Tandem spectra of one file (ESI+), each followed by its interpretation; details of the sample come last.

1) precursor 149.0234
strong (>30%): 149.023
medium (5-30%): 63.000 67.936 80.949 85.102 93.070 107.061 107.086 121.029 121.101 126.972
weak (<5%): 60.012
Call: Ion formula probably C8H5O3+. Eluted at 8.1 min.

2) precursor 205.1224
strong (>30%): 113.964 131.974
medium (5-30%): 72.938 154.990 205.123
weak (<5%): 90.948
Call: Likely inorganic or metal-containing ion. Eluted at 8.2 min.

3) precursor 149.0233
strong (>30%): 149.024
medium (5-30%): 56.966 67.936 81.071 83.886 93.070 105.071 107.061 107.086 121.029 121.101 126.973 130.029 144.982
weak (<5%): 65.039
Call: Ion formula probably C8H5O3+. Eluted at 7.6 min.

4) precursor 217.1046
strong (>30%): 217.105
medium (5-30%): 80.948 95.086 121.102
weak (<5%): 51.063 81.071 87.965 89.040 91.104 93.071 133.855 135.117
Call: Likely inorganic or metal-containing ion. A better scan would help confirm this. Eluted at 7.8 min.

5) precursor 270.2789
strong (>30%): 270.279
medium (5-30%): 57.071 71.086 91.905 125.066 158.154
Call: C17H36NO+; most likely C17H35NO as [M+H]+. No structure assigned. Eluted at 7.8 min.
Fragment ions: 57.071: C4H9+ | 71.086: C5H11+ | 158.154: C9H20NO+ | 270.279: precursor
Ranked candidates for C17H35NO [M+H]+: 7-methyl-N-octyloctanamide, CCCCCCCCNC(=O)CCCCCC(C)C (23%) | Capsi-amide, CC(=O)NCCCCCCCCCCCCC(C)C (7%) | N-octylnonanamide, CCCCCCCCNC(=O)CCCCCCCC (5%) | something else (65%)

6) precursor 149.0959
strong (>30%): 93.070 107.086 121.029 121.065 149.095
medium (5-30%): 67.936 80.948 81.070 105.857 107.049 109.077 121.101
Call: The ion is C10H13O+. Eluted at 7.9 min.
Fragment ions: 81.070: C6H9+ loss of C4H4O | 93.070: C7H9+ loss of C3H4O | 107.049: C7H7O+ loss of C3H6 | 107.086: C8H11+ loss of C2H2O | 121.065: C8H9O+ loss of C2H4 | 121.101: C9H13+ loss of CO | 149.095: precursor
Ranked candidates for C10H12O [M+H]+: 3,4-dimethylbicyclo[3.2.1]octa-3,6-dien-2-one, CC1=C(C)C2C=CC(C2)C1=O (7%) | 1-(cyclohexen-1-yl)buta-2,3-dien-1-one, C=C=CC(=O)C1=CCCCC1 (7%) | (3-methyl-2-prop-2-enylcyclopent-2-en-1-ylidene)methanone, C=CCC1=C(C)CCC1=C=O (7%) | something else (79%)

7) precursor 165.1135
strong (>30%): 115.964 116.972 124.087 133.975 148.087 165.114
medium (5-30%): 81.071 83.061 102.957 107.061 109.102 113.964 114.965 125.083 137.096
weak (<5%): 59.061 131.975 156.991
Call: Ion formula probably C8H13N4+. Eluted at 8.1 min.

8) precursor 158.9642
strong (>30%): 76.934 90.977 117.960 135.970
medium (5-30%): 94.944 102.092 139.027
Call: Likely inorganic or metal-containing ion. Eluted at 8.1 min.

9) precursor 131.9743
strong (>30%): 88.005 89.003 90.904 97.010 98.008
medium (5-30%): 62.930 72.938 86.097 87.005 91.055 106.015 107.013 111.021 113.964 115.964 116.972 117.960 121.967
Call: Unassigned. Eluted at 7.9 min.

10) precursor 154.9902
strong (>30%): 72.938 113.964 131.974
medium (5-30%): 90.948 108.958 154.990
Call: Likely inorganic or metal-containing ion. Eluted at 7.9 min.

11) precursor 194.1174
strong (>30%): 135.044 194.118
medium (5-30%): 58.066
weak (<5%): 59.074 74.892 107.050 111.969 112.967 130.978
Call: Tentatively (4-carboxyphenyl)methyl-trimethylazanium, C[N+](C)(C)Cc1ccc(C(=O)O)cc1 (C11H16NO2, [M]+). Eluted at 7.9 min.
Fragment ions: 58.066: C3H8N+ | 135.044: C8H7O2+ loss of C3H9N | 194.118: precursor
Ranked candidates for C11H16NO2 [M]+: (4-carboxyphenyl)methyl-trimethylazanium, C[N+](C)(C)Cc1ccc(C(=O)O)cc1 (58%) | (3-carboxyphenyl)methyl-trimethylazanium, C[N+](C)(C)Cc1cccc(C(=O)O)c1 (6%) | something else (36%)

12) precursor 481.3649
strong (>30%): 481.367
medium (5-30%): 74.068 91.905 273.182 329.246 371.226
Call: Ion formula probably C30H50NaO3+. A better scan would help confirm this. Eluted at 7.9 min.
Fragment ions: 273.182: C16H26NaO2+ | 329.246: C20H34NaO2+ | 481.367: precursor

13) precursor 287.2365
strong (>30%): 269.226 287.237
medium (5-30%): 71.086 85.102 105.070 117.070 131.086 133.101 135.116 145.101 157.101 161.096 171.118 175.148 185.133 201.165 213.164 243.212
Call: The ion is C20H31O+. Eluted at 7.8 min.
Fragment ions: 71.086: C5H11+ | 85.102: C6H13+ | 105.070: C8H9+ | 117.070: C9H9+ | 131.086: C10H11+ | 133.101: C10H13+ | 135.116: C10H15+ | 145.101: C11H13+ | 157.101: C12H13+ | 161.096: C11H13O+ | 171.118: C13H15+ | 175.148: C13H19+ | 185.133: C14H17+ | 201.165: C15H21+ loss of C5H10O | 213.164: C16H21+ loss of C4H10O | 243.212: C18H27+ loss of C2H4O | 287.237: precursor

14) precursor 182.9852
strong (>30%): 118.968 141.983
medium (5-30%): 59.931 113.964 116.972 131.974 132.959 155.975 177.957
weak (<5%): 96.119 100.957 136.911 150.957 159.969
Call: Likely inorganic or metal-containing ion. Eluted at 8.0 min.

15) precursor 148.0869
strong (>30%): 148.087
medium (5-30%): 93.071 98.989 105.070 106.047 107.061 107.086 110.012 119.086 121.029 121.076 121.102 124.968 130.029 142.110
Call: Ion formula probably C8H10N3+. Eluted at 8.0 min.

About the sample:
Species: Rattus norvegicus
Acquired on: Q Exactive
Time: time point 4
Method: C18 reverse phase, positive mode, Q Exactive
Treatment: prebiotic diet (GOS and polydextrose)
Extract: methanol-water methanol-water (1:1)
Sleep: ad libitum
Latitude and longitude as deposited: 42.06 N, 87.67 W
Strain: Sprague Dawley
Material: feces
Title: ONR Primary - Stool and Plasma
